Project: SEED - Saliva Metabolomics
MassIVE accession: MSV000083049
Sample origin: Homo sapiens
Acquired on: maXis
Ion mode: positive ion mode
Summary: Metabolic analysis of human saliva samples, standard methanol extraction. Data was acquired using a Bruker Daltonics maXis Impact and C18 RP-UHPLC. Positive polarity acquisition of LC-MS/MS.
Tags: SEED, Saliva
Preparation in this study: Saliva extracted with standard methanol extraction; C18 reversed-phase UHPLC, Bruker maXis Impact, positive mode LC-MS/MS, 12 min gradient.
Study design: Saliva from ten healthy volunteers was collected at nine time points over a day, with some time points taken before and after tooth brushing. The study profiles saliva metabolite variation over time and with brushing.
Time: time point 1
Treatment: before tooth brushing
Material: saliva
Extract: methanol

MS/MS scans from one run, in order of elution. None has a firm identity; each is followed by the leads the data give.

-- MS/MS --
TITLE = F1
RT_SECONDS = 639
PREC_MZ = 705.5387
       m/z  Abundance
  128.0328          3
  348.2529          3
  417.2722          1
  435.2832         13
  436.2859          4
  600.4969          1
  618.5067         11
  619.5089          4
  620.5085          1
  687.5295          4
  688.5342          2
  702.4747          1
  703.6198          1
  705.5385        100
C39H74N2NaO7+; most likely C39H74N2O7 as [M+Na]+. No structure assigned. Class: Carboxylic acids and derivatives.
Peak assignments: 128.0328 C3H7NNaO3+; 417.2722 C22H38N2NaO4+; 435.2832 C22H40N2NaO5+; 600.4969 C36H67NNaO4+; 618.5067 C36H69NNaO5+ loss of C3H5NO2; 687.5295 C39H72N2NaO6+ loss of H2O; 688.5342 C39H73N2NaO6+•
Candidates for C39H74N2O7 [M+Na]+, with the chance of each: CC(C)CCCCCCCCCCCCCC(=O)OC(CCCCCCCCCCCC(C)C)CC(=O)NCC(=O)NC(CO)C(=O)O: 0.28; CCCCCCCCCCCCCCCCC(=O)OC(CCCCCCCC)CCCCCCCC(=O)NCC(=O)NC(CO)C(=O)O: 0.21; not listed: 0.51

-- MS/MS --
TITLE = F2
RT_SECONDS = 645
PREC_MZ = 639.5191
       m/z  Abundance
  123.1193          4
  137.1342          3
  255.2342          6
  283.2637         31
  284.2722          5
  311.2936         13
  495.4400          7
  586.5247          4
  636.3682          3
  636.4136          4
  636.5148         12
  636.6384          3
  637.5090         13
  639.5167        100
Ranked ion formulas (unconfirmed): C38H71O7+ (42% of fragment height). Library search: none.

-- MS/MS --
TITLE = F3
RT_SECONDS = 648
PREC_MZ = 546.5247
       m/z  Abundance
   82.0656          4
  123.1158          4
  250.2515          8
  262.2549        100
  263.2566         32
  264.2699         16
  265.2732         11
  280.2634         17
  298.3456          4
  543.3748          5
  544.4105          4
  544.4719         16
Tentative composition C36H68NO2+. This ion alone may not settle the call.
Peak assignments: 82.0656 C5H8N+; 262.2549 C18H32N+; 264.2699 C18H34N+; 280.2634 C18H34NO+
